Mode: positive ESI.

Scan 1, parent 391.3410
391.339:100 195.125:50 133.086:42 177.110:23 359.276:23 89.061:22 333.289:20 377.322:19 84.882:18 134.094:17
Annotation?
Ion formula probably C22H47O5+. This scan alone may not settle the call. Much of the strong signal is not assigned to this ion. Observed at 6.9 min.

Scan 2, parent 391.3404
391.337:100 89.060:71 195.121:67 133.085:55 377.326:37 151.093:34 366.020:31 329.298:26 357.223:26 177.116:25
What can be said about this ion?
Small ions: 89.060 C4H9O2+. Tentative formulas, best first: C22H47O5+ (score 0.20, explains 36%). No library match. Observed at 7.0 min.

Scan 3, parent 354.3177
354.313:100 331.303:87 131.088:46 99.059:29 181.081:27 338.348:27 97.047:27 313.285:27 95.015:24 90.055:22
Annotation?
Small ions: 90.055 C3H8NO2+. No confident formula. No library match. Observed at 7.3 min.

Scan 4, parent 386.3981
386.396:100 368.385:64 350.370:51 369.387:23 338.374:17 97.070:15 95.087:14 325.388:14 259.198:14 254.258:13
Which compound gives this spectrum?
Ion formula probably C24H52NO2+. Much of the strong signal is not assigned to this ion. Observed at 7.3 min.

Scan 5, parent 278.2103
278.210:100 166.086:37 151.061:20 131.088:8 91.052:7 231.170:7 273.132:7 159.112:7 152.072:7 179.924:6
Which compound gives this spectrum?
Tentatively 2-Ethylhexyl 4-(dimethylamino)benzoate, CCCCC(CC)COC(=O)c1ccc(N(C)C)cc1 or a related isomer (C17H27NO2, [M+H]+). Observed at 7.4 min.

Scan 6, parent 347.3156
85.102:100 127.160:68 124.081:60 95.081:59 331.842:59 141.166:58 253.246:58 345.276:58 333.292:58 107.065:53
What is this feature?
Ion formula C20H43O4+; adduct and structure open. This scan alone may not settle the call. Much of the strong signal is not assigned to this ion. Observed at 7.6 min.

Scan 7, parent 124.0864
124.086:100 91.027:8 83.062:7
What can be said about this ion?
Ion formula C6H10N3+; adduct and structure open. This scan alone may not settle the call. Observed at 8.6 min.

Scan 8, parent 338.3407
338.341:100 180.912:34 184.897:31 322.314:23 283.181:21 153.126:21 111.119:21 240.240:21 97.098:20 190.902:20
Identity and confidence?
Ion formula C22H44NO+; adduct and structure open. This scan alone may not settle the call. Observed at 8.6 min.

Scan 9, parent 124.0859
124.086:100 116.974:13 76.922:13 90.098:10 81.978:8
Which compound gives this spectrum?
Ion formula probably C6H10N3+. This scan alone may not settle the call. Observed at 8.7 min.

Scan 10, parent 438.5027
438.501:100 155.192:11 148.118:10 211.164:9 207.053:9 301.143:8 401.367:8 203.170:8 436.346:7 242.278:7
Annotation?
Ion formula probably C30H64N+. Observed at 8.7 min.

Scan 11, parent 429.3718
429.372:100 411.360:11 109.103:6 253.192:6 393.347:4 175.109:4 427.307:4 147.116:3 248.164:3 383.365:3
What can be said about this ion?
Ion formula C29H49O2+; adduct and structure open. Observed at 8.7 min.

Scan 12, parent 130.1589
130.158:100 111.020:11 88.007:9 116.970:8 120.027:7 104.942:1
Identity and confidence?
Ion formula probably C8H20N+. Observed at 8.8 min.

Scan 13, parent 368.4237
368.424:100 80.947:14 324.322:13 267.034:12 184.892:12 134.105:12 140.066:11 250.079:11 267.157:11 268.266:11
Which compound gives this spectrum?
Ion formula probably C25H54N+. Observed at 8.8 min.

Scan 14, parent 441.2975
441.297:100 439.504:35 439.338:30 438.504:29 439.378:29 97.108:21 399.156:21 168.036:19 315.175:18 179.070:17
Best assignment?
Ion formula probably C26H42NaO4+. This ion alone may not settle the call. Much of the strong signal is not assigned to this ion. Observed at 8.8 min.

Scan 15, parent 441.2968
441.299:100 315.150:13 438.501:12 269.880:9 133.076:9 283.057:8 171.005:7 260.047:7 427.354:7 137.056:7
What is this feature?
Ion formula probably C26H42NaO4+. This ion alone may not settle the call. Observed at 8.9 min.

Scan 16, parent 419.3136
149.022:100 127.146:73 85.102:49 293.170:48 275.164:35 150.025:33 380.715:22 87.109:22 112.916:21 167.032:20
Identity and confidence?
Ion formula C26H43O4+; adduct and structure open. Much of the strong signal is not assigned to this ion. Observed at 8.9 min.

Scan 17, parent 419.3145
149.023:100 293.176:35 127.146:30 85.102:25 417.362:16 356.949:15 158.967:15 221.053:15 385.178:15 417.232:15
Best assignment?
Ion formula C26H43O4+; adduct and structure open. Much of the strong signal is not assigned to this ion. Observed at 8.9 min.

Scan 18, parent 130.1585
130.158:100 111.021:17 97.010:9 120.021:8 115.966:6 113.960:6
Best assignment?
Ion formula probably C8H20N+. Observed at 8.9 min.

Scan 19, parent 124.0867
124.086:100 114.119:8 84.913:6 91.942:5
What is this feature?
Ion formula probably C6H10N3+. This scan alone may not settle the call. Observed at 9.0 min.

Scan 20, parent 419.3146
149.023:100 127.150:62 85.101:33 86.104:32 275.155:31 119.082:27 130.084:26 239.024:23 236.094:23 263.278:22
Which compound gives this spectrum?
Ion formula C26H43O4+; adduct and structure open. Much of the strong signal is not assigned to this ion. Observed at 9.0 min.

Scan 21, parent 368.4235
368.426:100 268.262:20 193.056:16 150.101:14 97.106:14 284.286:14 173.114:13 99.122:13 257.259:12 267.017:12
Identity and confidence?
Ion formula probably C25H54N+. This scan alone may not settle the call. Much of the strong signal is not assigned to this ion. Observed at 9.0 min.

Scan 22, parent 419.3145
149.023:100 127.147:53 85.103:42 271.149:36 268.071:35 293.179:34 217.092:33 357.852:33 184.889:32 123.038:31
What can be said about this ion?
Ion formula C26H43O4+; adduct and structure open. Much of the strong signal is not assigned to this ion. Observed at 9.0 min.

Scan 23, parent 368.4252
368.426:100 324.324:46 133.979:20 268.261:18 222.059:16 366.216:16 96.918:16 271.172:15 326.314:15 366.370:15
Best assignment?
Ion formula probably C25H54N+. This scan alone may not settle the call. Much of the strong signal is not assigned to this ion. Observed at 9.0 min.

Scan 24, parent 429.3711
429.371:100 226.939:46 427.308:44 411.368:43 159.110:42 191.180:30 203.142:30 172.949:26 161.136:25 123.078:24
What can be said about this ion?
Ion formula probably C29H49O2+. Much of the strong signal is not assigned to this ion. Observed at 9.0 min.

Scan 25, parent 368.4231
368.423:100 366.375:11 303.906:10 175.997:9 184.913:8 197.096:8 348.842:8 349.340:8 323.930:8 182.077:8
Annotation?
Ion formula probably C25H54N+. Observed at 9.1 min.

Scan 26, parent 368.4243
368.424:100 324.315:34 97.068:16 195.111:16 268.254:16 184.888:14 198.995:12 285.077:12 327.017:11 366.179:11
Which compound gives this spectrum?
Ion formula probably C25H54N+. Much of the strong signal is not assigned to this ion. Observed at 9.2 min.

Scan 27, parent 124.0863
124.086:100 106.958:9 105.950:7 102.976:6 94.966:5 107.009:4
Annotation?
Ion C6H10N3+, likely [M+H]+ of C6H9N3; structure open. Observed at 9.2 min.

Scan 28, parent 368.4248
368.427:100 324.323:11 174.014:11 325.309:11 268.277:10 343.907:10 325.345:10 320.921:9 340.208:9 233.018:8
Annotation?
Ion formula probably C25H54N+. Observed at 9.2 min.

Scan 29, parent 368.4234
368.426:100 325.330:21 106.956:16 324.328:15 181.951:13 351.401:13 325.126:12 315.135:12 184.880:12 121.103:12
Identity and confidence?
Ion formula probably C25H54N+. Much of the strong signal is not assigned to this ion. Observed at 9.3 min.

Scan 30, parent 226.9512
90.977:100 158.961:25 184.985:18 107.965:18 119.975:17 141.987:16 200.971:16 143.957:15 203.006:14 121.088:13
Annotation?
Reads as inorganic or metal-containing ion. This scan alone may not settle the call. Observed at 9.4 min.

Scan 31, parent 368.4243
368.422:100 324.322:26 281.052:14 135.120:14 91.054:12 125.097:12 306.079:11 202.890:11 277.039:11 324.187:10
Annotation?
Ion formula probably C25H54N+. Observed at 9.4 min.

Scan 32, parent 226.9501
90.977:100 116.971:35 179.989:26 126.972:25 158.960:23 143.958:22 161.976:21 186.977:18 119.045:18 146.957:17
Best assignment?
Reads as inorganic or metal-containing ion. This scan alone may not settle the call. Observed at 9.4 min.

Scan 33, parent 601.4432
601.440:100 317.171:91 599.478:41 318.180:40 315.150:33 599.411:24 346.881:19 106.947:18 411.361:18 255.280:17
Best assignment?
Ion formula probably C37H61O6+. Much of the strong signal is not assigned to this ion. Observed at 9.4 min.

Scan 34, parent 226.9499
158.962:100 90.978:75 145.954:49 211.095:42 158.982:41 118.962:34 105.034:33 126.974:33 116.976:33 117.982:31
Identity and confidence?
Reads as inorganic or metal-containing ion. This scan alone may not settle the call. Observed at 9.4 min.

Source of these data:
Species: Homo sapiens
Acquired on: maXis
Extract: ethanol-water (1:1)
Material: skin swab, palm
Clinical group: healthy
Method: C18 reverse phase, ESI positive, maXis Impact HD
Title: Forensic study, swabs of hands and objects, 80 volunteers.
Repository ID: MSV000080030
